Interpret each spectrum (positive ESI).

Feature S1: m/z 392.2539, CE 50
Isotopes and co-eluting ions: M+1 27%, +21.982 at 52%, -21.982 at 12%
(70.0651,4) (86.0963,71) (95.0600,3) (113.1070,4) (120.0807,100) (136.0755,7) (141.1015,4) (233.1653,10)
Tentatively Phe-Leu-Ile, CCC(C)C(NC(=O)C(CC(C)C)NC(=O)C(N)Cc1ccccc1)C(=O)O or a related isomer (C21H33N3O4, [M+H]+). Likely class: Polypeptides. Observed at 1.0 min.
Assigned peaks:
- 233.1653 C14H21N2O+ (C7H13NO3 lost)
- 136.0755 C8H10NO+
- 120.0807 C8H10N+
- 86.0963 C5H12N+
- 70.0651 C4H8N+

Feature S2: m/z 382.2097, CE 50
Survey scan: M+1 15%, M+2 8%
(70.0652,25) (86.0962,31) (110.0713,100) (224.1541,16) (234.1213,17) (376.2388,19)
Tentatively Leu-Ile-Val, CCC(C)C(NC(=O)C(N)CC(C)C)C(=O)NC(C(=O)O)C(C)C or a related isomer (C17H33N3O4, [M+K]+). Another ion of the same compound would help confirm this. Observed at 1.0 min.
Assigned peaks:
- 110.0713 C5H8N3+
- 86.0962 C5H12N+
- 70.0652 C4H8N+

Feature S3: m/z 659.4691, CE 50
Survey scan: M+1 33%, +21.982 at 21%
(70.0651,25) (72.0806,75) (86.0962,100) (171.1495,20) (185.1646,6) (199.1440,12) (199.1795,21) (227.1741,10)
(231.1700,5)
Best ion formula, uncertain: C32H63N6O8+. Observed at 1.0 min.
Chance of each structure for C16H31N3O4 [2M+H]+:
- 18% Val-Leu-Val, CC(C)CC(NC(=O)C(N)C(C)C)C(=O)NC(C(=O)O)C(C)C
- 8% Val-Val-Ile, CCC(C)C(NC(=O)C(NC(=O)C(N)C(C)C)C(C)C)C(=O)O
- 5% Val-Ile-Val, CCC(C)C(NC(=O)C(N)C(C)C)C(=O)NC(C(=O)O)C(C)C
- 4% Val-Val-Leu, CC(C)CC(NC(=O)C(NC(=O)C(N)C(C)C)C(C)C)C(=O)O
- 65% not listed
Assigned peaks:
- 231.1700 C11H23N2O3+
- 199.1795 C11H23N2O+
- 199.1440 C10H19N2O2+
- 185.1646 C10H21N2O+
- 171.1495 C9H19N2O+
- 86.0962 C5H12N+
- 72.0806 C4H10N+
- 70.0651 C4H8N+

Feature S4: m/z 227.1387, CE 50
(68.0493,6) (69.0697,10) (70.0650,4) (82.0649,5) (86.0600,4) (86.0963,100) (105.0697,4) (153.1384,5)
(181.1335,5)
Ion C11H19N2O3+, likely [M+H]+ of C11H18N2O3; structure open. The spectrum may be mixed. Observed at 1.0 min.
Chance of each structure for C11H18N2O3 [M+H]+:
- 8% CCC(C)C1NC(=O)C2C(O)CCN2C1=O
- 5% CCC(C)C1NC(=O)C2CCC(O)N2C1=O
- 4% cyclo(2-Hydroxy-Pro-Leu), CC(C)CC1NC(=O)C2(O)CCCN2C1=O
- 4% Staphyloamide A, CCC(C)C1NC(=O)C2(O)CCCN2C1=O
- 3% CC(C)CC1NC(=O)C2C(O)CCN2C1=O
- 76% not listed
Assigned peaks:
- 181.1335 C10H17N2O+ (CH2O2 lost)
- 153.1384 C9H17N2+ (C2H2O3 lost)
- 86.0963 C5H12N+ (C6H7NO3 lost)
- 82.0649 C5H8N+ (C6H11NO3 lost)
- 69.0697 C5H9+ (C6H10N2O3 lost)
- 68.0493 C4H6N+ (C7H13NO3 lost)

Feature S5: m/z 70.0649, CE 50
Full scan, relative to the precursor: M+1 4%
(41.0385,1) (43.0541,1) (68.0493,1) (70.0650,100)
Ion formula C4H8N+; adduct and structure open. Observed at 1.0 min.
Assigned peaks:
- 70.0650 C4H8N+ (precursor)
- 43.0541 C3H7+ (HCN lost)
- 41.0385 C3H5+ (CH3N lost)

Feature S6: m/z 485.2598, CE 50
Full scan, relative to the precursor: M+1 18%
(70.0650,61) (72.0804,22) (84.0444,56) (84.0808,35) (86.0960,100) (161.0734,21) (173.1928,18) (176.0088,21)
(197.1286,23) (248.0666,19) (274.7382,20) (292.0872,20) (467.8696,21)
Best ion formula, uncertain: C22H37N4O8+. This scan alone may not settle the call. Observed at 1.0 min.
Assigned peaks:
- 248.0666 C11H10N3O4+
- 197.1286 C10H17N2O2+
- 86.0960 C5H12N+
- 84.0808 C5H10N+
- 84.0444 C4H6NO+
- 72.0804 C4H10N+
- 70.0650 C4H8N+

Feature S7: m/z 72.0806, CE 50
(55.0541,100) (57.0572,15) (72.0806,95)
Ion formula C4H10N+; adduct and structure open. Possibly formed in the source. Observed at 1.0 min.
Assigned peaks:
- 72.0806 C4H10N+ (precursor)
- 55.0541 C4H7+ (NH3 lost)

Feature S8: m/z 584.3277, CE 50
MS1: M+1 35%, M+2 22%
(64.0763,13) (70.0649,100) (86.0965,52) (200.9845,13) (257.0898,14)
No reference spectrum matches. Formula: undetermined. Low-mass fragments fit 86.0965 C5H12N+, 70.0649 C4H8N+. Often a marker: 86.0965 (leucine or isoleucine immonium), 70.0649 (proline immonium); isomers are possible. Observed at 1.0 min.

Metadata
Organism: Escherichia coli
Instrument: Thermo Orbitrap Exploris 240
Run details: strain: clinical isolate; material: culture supernatant; time: 4 h; treatment: untreated growth control
Title: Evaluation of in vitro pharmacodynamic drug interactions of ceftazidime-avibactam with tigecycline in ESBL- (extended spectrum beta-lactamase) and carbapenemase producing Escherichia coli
